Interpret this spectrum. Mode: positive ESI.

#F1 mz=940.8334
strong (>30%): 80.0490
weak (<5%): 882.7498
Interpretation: Ion formula probably C60H110NO6+. Retention time: 15.4 min. Energy setting: 27.
Fragment ions: 882.7498: C56H100NO6+ (loss of C4H10)

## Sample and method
Source: Helicoverpa armigera
MS platform: Thermo Fusion Tribrid Orbitrap
Sample metadata: treatment: artificial diet (control); medium: artificial diet; method: positive mode; time: late response (48 h); material: whole larvae; sample source: Late
Dataset: Metabolic and Lipidomic Trade-offs in Helicoverpa armigera: Dynamics Under Plant Protease Inhibitor-Induced Stress
Repository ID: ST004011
